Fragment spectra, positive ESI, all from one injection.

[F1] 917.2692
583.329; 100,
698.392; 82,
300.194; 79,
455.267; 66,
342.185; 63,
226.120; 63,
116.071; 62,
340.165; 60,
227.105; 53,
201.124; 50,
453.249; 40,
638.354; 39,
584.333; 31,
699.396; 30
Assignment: Low-mass fragments fit 116.071 C5H10NO2+. Retention time: 5.4 min.

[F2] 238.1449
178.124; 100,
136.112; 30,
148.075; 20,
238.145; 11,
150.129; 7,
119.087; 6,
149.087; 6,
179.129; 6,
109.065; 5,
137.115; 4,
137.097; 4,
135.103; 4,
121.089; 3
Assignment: C13H20NO3+; most likely C13H19NO3 as [M+H]+. No structure assigned. Confidence 0.85. Retention time: 5.4 min.
Assigned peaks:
- 109.065 = C7H9O+
- 136.112 = C9H14N+
- 137.097 = C9H13O+
- 148.075 = C9H10NO+ loss of C4H10O2
- 150.129 = C10H16N+ loss of C3H4O3
- 178.124 = C11H16NO+ loss of C2H4O2
- 238.145 = precursor

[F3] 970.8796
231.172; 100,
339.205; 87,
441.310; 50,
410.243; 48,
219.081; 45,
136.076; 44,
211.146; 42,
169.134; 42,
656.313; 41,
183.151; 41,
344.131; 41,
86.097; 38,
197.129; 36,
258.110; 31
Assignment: Low-mass fragments fit 136.076 C8H10NO+, 86.097 C5H12N+. Often a marker: 136.076 (tyrosine immonium), 86.097 (leucine or isoleucine immonium); isomers are possible. Retention time: 5.6 min.

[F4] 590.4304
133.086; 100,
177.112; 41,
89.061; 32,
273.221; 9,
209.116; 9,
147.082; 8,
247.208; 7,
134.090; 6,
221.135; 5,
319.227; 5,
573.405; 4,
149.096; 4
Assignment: Tentative composition C31H60NO9+. A better scan would help confirm this. Confidence 0.62. Retention time: 7.1 min.
Ranked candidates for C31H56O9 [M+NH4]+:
- CCCCCCCCCc1ccc(OCCOCCOCCOCCOCCOCCOCCOCCO)cc1: 30%
- not listed: 70%
Assigned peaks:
- 209.116 = C12H17O3+
- 273.221 = C19H29O+
- 319.227 = C20H31O3+

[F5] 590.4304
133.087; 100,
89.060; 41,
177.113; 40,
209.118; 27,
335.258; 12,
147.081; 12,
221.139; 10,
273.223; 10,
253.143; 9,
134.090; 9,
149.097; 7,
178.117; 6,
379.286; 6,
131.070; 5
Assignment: Tentatively CCCCCCCCCc1ccc(OCCOCCOCCOCCOCCOCCOCCOCCO)cc1 (C31H56O9, [M+NH4]+). A better scan would help confirm this. Confidence 0.51. Retention time: 7.1 min.
Ranked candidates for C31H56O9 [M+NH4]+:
- CCCCCCCCCc1ccc(OCCOCCOCCOCCOCCOCCOCCOCCO)cc1: 51%
- not listed: 49%
Assigned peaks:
- 131.070 = C6H11O3+
- 147.081 = C10H11O+
- 149.097 = C10H13O+
- 209.118 = C12H17O3+
- 253.143 = C14H21O4+
- 273.223 = C19H29O+

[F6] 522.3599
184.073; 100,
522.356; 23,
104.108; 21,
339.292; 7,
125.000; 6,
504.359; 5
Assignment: The ion is C26H53NO7P+. Class: Glycerophospholipids. A better scan would help confirm this. Confidence 0.96. Retention time: 7.2 min.
Assigned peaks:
- 125.000 = C2H6O4P+
- 184.073 = C5H15NO4P+
- 522.356 = precursor

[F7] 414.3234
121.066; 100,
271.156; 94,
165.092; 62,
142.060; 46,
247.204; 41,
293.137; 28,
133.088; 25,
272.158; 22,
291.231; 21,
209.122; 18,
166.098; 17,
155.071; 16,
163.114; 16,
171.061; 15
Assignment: The ion is C23H44NO5+. A better scan would help confirm this. Retention time: 7.6 min.

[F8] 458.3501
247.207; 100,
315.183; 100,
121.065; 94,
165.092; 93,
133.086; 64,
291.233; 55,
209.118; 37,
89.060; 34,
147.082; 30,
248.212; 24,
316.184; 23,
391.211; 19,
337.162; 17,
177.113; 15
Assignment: Tentative composition C25H48NO6+. A better scan would help confirm this. Confidence 0.71. Retention time: 7.6 min.
Ranked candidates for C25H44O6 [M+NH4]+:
- CCCCCCC(C)(C)c1ccc(OCCOCCOCCOCCOCCO)cc1: 18%
- CCCCCCCCCc1ccc(OCCOCCOCCOCCOCCO)cc1: 9%
- not listed: 73%
Assigned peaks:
- 121.065 = C8H9O+
- 165.092 = C10H13O2+
- 209.118 = C12H17O3+
- 247.207 = C17H27O+
- 315.183 = C16H27O6+

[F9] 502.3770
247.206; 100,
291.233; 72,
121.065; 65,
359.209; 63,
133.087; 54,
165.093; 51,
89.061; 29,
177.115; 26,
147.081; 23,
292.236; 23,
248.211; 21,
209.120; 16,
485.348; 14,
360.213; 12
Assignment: Tentative composition C27H52NO7+. A better scan would help confirm this. Confidence 0.84. Retention time: 7.6 min.
Assigned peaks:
- 121.065 = C8H9O+
- 147.081 = C10H11O+
- 247.206 = C17H27O+
- 359.209 = C18H31O7+
- 485.348 = C27H49O7+ loss of NH3

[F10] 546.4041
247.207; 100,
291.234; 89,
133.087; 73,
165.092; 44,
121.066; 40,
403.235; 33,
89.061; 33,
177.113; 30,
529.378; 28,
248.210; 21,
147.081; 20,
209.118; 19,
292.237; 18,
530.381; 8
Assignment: Tentatively CCCCCCCCCc1ccc(OCCOCCOCCOCCOCCOCCOCCO)cc1 or a related isomer (C29H52O8, [M+NH4]+). Confidence 0.51. Retention time: 7.7 min.
Ranked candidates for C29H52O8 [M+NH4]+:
- CCCCCCCCCc1ccc(OCCOCCOCCOCCOCCOCCOCCO)cc1: 21%
- CCCCCCC(C)(C)c1ccc(OCCOCCOCCOCCOCCOCCOCCO)cc1: 17%
- not listed: 62%
Assigned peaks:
- 121.066 = C8H9O+
- 147.081 = C10H11O+
- 165.092 = C10H13O2+
- 209.118 = C12H17O3+
- 247.207 = C17H27O+
- 291.234 = C19H31O2+
- 403.235 = C20H35O8+
- 529.378 = C29H53O8+ loss of NH3

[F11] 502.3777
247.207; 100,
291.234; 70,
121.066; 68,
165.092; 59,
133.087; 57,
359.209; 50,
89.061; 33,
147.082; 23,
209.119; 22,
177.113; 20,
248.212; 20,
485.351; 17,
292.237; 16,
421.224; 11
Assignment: Tentatively CCCCCCCCCc1ccc(OCCOCCOCCOCCOCCOCCO)cc1 or a related isomer (C27H48O7, [M+NH4]+). Confidence 0.51. Retention time: 7.7 min.
Ranked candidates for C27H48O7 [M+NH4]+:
- CCCCCCCCCc1ccc(OCCOCCOCCOCCOCCOCCO)cc1: 37%
- CCCCCCC(C)(C)c1ccc(OCCOCCOCCOCCOCCOCCO)cc1: 29%
- CCC(C)CCC(CC)c1ccc(OCCOCCOCCOCCOCCOCCO)cc1: 4%
- not listed: 30%
Assigned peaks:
- 121.066 = C8H9O+
- 147.082 = C10H11O+
- 165.092 = C10H13O2+
- 209.119 = C12H17O3+
- 247.207 = C17H27O+
- 359.209 = C18H31O7+
- 485.351 = C27H49O7+ loss of NH3

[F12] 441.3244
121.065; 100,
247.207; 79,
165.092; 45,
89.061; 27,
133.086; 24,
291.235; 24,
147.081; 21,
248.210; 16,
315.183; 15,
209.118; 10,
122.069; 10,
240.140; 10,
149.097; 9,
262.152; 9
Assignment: Tentative composition C25H45O6+. A better scan would help confirm this. Confidence 0.61. Retention time: 7.7 min.
Ranked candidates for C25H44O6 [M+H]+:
- CCCCCCCCCc1ccc(OCCOCCOCCOCCOCCO)cc1: 12%
- CCCCCCC(C)(C)c1ccc(OCCOCCOCCOCCOCCO)cc1: 5%
- not listed: 83%
Assigned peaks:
- 121.065 = C8H9O+
- 147.081 = C10H11O+
- 149.097 = C10H13O+
- 165.092 = C10H13O2+
- 209.118 = C12H17O3+
- 247.207 = C17H27O+

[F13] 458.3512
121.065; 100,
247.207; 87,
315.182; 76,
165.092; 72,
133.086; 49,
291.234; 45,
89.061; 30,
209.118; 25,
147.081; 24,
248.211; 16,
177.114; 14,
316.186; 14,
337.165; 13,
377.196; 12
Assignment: Tentatively CCCCCCC(C)(C)c1ccc(OCCOCCOCCOCCOCCO)cc1 or a related isomer (C25H44O6, [M+NH4]+). Class: Benzene and substituted derivatives. Confidence 0.52. Retention time: 7.7 min.
Ranked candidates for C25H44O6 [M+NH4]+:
- CCCCCCC(C)(C)c1ccc(OCCOCCOCCOCCOCCO)cc1: 43%
- CCCCCCCCCc1ccc(OCCOCCOCCOCCOCCO)cc1: 11%
- CCCCCC(C)(CC)c1ccc(OCCOCCOCCOCCOCCO)cc1: 4%
- CCC(C)CCC(CC)c1ccc(OCCOCCOCCOCCOCCO)cc1: 4%
- not listed: 38%
Assigned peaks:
- 121.065 = C8H9O+
- 147.081 = C10H11O+
- 165.092 = C10H13O2+
- 209.118 = C12H17O3+
- 247.207 = C17H27O+
- 315.182 = C16H27O6+

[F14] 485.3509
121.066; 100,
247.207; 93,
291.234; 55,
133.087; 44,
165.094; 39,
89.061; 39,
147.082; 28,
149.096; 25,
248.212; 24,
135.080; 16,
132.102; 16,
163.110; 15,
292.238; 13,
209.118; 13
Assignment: Low-mass fragments fit 121.066 C8H9O+, 89.061 C4H9O2+. Often a marker: 89.061 (polyethylene glycol unit); isomers are possible. Retention time: 7.7 min.

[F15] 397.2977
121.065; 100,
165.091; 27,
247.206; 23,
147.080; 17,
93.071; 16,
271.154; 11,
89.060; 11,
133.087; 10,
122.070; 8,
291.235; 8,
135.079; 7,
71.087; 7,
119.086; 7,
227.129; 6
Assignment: Tentative composition C23H41O5+. A better scan would help confirm this. Confidence 0.63. Retention time: 7.7 min.
Ranked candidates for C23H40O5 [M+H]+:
- CCCCCCC(C)(C)c1ccc(OCCOCCOCCOCCO)cc1: 14%
- nonoxynol 4, CCCCCCCCCc1ccc(OCCOCCOCCOCCO)cc1: 10%
- not listed: 76%
Assigned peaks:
- 71.087 = C5H11+
- 93.071 = C7H9+
- 119.086 = C9H11+
- 121.065 = C8H9O+
- 135.079 = C9H11O+
- 147.080 = C10H11O+
- 165.091 = C10H13O2+
- 227.129 = C12H19O4+
- 247.206 = C17H27O+
- 271.154 = C14H23O5+

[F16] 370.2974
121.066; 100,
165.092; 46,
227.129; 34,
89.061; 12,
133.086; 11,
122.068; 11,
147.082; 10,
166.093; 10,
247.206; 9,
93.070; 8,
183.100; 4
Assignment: C21H40NO4+; most likely C21H36O4 as [M+NH4]+. No structure assigned. A better scan would help confirm this. Confidence 0.92. Retention time: 7.7 min.
Ranked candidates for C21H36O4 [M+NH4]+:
- CCCCCCC(C)(C)c1ccc(OCCOCCOCCO)cc1: 26%
- not listed: 74%
Assigned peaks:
- 93.070 = C7H9+
- 121.066 = C8H9O+
- 165.092 = C10H13O2+
- 183.100 = C10H15O3+
- 227.129 = C12H19O4+

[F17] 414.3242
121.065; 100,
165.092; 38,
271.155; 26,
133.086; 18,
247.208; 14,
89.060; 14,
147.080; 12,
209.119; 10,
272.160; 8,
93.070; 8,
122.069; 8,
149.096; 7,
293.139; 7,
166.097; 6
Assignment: C23H44NO5+; most likely C23H40O5 as [M+NH4]+. No structure assigned. Confidence 0.97. Retention time: 7.8 min.
Ranked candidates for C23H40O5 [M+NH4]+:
- CCCCCCC(C)(C)c1ccc(OCCOCCOCCOCCO)cc1: 30%
- not listed: 70%
Assigned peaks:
- 93.070 = C7H9+
- 121.065 = C8H9O+
- 147.080 = C10H11O+
- 149.096 = C10H13O+
- 165.092 = C10H13O2+
- 209.119 = C12H17O3+
- 271.155 = C14H23O5+

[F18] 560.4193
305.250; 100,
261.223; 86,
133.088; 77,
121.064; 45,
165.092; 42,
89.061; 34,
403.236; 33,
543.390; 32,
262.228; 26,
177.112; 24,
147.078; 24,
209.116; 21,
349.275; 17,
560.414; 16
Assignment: The ion is C30H58NO8+. A better scan would help confirm this. Retention time: 8.0 min.

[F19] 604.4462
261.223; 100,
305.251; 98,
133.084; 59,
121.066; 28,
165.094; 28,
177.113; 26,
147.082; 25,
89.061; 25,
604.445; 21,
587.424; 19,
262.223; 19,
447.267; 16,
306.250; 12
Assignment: Tentative composition C32H62NO9+. A better scan would help confirm this. Some main peaks are unassigned, so the spectrum may be mixed. Retention time: 8.0 min.

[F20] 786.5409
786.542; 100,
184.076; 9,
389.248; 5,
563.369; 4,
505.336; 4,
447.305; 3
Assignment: Tentative composition C46H77NO7P+. A better scan would help confirm this. Confidence 0.70. Retention time: 10.1 min.
Assigned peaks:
- 184.076 = C12H10NO+
- 786.542 = precursor

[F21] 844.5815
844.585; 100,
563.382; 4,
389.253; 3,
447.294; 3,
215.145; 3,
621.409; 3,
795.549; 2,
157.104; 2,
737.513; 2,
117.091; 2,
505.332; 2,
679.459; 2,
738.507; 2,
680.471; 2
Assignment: Tentative composition C47H84NNaO8P+. This ion alone may not settle the call. Retention time: 10.6 min.

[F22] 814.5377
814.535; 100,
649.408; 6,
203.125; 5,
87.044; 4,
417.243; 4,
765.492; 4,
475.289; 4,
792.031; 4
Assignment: The ion is C47H77NO8P+. A better scan would help confirm this. Retention time: 10.7 min.

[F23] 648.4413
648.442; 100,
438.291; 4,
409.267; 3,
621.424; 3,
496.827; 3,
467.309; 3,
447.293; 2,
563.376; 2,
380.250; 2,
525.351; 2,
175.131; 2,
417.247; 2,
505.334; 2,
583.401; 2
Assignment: Tentative composition C39H63NNaO3S+. A better scan would help confirm this. Confidence 0.70. Retention time: 11.4 min.
Assigned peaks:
- 175.131 = C9H19O3+
- 417.247 = C25H37O3S+
- 525.351 = C37H49S+
- 648.442 = precursor

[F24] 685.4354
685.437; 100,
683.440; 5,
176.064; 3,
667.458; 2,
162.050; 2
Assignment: Tentative composition C42H63NaO4P+. This ion alone may not settle the call. Retention time: 11.8 min.

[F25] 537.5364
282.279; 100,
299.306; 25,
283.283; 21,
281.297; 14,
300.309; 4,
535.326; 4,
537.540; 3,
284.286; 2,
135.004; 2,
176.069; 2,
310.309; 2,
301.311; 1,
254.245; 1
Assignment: Tentatively N-[2-(hexadecanoylamino)ethyl]hexadecanamide, CCCCCCCCCCCCCCCC(=O)NCCNC(=O)CCCCCCCCCCCCCCC or a related isomer (C34H68N2O2, [M+H]+). Confidence 0.68. Retention time: 12.0 min.
Ranked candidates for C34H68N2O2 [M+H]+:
- N-[2-(hexadecanoylamino)ethyl]hexadecanamide, CCCCCCCCCCCCCCCC(=O)NCCNC(=O)CCCCCCCCCCCCCCC: 68%
- not listed: 32%
Assigned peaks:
- 281.297 = C18H37N2+
- 282.279 = C18H36NO+
- 299.306 = C18H39N2O+
- 537.540 = precursor

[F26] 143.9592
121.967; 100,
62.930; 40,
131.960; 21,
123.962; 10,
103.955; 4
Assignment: Likely inorganic or metal-containing ion. Confidence 0.80. Retention time: 12.0 min.

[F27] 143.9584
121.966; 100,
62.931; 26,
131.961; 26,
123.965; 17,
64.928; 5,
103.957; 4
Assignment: Likely inorganic or metal-containing ion. Confidence 0.80. Retention time: 12.5 min.

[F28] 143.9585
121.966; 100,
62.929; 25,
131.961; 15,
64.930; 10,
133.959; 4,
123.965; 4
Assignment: Likely inorganic or metal-containing ion. Confidence 0.80. Retention time: 12.6 min.

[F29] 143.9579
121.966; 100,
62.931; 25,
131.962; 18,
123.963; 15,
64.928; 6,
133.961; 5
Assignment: Likely inorganic or metal-containing ion. Confidence 0.80. Retention time: 12.7 min.

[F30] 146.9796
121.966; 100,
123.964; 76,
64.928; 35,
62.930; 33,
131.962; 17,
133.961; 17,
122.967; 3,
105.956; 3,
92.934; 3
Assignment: Likely inorganic or metal-containing ion. Confidence 0.80. Retention time: 13.1 min.

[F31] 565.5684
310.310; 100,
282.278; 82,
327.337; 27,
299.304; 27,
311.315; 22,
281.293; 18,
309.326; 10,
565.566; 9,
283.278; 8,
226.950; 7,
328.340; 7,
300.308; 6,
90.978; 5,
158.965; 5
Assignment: Tentatively N-[2-(hexadecanoylamino)ethyl]octadecanamide, CCCCCCCCCCCCCCCCCC(=O)NCCNC(=O)CCCCCCCCCCCCCCC or a related isomer (C36H72N2O2, [M+H]+). Confidence 0.55. Retention time: 13.1 min.
Ranked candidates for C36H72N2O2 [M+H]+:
- N-[2-(hexadecanoylamino)ethyl]octadecanamide, CCCCCCCCCCCCCCCCCC(=O)NCCNC(=O)CCCCCCCCCCCCCCC: 55%
- not listed: 45%
Assigned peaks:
- 281.293 = C18H37N2+
- 282.278 = C18H36NO+
- 299.304 = C18H39N2O+
- 309.326 = C20H41N2+
- 310.310 = C20H40NO+
- 327.337 = C20H43N2O+
- 565.566 = precursor

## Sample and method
Source given for the study: food metagenome
Acquired on: maXis
Method: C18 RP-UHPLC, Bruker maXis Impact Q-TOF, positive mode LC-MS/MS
Extract: ethanol
Material: food and beverage
Title: Global Foodomics dataset 3500
